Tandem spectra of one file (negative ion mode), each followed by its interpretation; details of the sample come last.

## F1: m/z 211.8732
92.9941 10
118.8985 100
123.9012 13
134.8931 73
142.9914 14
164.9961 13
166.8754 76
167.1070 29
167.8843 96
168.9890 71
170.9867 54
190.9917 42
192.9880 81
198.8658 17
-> Likely inorganic or metal-containing ion. Estimated probability 0.80. Eluted at 10.2 min. Collision energy 30.

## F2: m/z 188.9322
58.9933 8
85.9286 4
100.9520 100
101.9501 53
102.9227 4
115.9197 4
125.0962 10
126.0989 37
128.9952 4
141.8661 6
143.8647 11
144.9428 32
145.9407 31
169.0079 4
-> Likely inorganic or metal-containing ion. Estimated probability 0.80. Eluted at 9.9 min. Collision energy 30.

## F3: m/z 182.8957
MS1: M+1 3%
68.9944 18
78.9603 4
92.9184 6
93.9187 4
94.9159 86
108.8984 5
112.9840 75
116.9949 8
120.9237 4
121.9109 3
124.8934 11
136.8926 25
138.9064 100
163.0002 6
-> Likely inorganic or metal-containing ion. Estimated probability 0.80. Eluted at 9.7 min. Collision energy 30.

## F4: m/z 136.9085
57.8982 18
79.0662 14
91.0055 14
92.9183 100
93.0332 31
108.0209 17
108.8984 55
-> Likely inorganic or metal-containing ion. Estimated probability 0.80. Eluted at 9.8 min. Collision energy 30.

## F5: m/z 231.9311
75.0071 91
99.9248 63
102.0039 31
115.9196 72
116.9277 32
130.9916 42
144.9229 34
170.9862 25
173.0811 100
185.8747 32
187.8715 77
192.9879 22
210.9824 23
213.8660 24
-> Likely inorganic or metal-containing ion. This scan alone may not settle the call. Estimated probability 0.78. The spectrum may be mixed. Eluted at 9.1 min. Collision energy 30.

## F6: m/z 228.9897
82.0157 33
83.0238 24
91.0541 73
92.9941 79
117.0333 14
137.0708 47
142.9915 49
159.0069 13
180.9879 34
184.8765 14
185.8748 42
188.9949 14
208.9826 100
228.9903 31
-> Precursor loses HF to 208.9826. No confident formula. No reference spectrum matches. Eluted at 9.4 min. Collision energy 30.

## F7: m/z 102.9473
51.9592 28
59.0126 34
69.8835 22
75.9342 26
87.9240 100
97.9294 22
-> Likely inorganic or metal-containing ion. Estimated probability 0.65. Eluted at 9.3 min. Collision energy 30.

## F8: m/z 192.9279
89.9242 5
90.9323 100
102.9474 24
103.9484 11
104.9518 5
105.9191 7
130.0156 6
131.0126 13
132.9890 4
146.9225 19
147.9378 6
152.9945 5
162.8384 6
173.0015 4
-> Likely inorganic or metal-containing ion. Estimated probability 0.80. Eluted at 9.9 min. Collision energy 30.

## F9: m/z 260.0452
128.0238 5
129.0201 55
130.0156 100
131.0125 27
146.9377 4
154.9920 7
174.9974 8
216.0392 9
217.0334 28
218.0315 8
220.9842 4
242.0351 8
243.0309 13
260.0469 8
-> No confident formula. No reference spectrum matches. Eluted at 9.4 min. Collision energy 30.

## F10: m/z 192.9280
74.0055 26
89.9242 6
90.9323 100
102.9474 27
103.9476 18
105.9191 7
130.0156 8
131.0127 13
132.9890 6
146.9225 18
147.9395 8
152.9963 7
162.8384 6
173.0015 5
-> Likely inorganic or metal-containing ion. Estimated probability 0.80. Eluted at 9.2 min. Collision energy 30.

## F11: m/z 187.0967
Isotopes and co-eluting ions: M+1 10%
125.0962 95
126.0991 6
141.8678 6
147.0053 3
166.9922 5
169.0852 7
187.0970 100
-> C9H15O4-; most likely C9H16O4 as [M-H]-. No structure assigned. Estimated probability 0.90. Eluted at 10.0 min. Collision energy 30.
Annotated peaks: m/z 125.0962 C8H13O- | m/z 169.0852 C9H13O3- | m/z 187.0970 C9H15O4- (precursor)
Possible structures for C9H16O4 [M-H]- (probability): 0.32 Azelaic acid, O=C(O)CCCCCCCC(=O)O | 0.03 Aspinonene, CC(O)C=CC(O)(CO)C1OC1C | 0.65 none of these

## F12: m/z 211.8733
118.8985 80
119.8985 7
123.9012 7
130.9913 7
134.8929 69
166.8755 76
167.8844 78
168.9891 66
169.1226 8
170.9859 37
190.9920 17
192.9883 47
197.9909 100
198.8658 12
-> Likely inorganic or metal-containing ion. Estimated probability 0.80. Eluted at 9.3 min. Collision energy 30.

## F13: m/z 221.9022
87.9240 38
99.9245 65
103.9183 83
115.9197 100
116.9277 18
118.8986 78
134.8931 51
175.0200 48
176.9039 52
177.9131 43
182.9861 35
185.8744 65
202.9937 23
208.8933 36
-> Likely inorganic or metal-containing ion. Estimated probability 0.80. Eluted at 9.3 min. Collision energy 30.

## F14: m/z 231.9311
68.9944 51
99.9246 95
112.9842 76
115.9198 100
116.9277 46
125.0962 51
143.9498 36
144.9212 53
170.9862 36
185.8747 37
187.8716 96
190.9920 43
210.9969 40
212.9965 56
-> No confident formula. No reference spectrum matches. The spectrum may be mixed. Eluted at 10.1 min. Collision energy 30.

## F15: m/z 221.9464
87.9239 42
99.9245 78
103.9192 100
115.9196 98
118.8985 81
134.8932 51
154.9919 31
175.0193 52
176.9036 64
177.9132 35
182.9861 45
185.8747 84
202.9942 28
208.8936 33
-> Likely inorganic or metal-containing ion. Estimated probability 0.80. Eluted at 9.8 min. Collision energy 30.

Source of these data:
Organism: Homo sapiens
MS platform: Agilent 6545 QTOF
Strain: MDA-MB-231
Extract: 80% methanol
Genotype: control (empty vector)
Material: breast cancer cells
Sample: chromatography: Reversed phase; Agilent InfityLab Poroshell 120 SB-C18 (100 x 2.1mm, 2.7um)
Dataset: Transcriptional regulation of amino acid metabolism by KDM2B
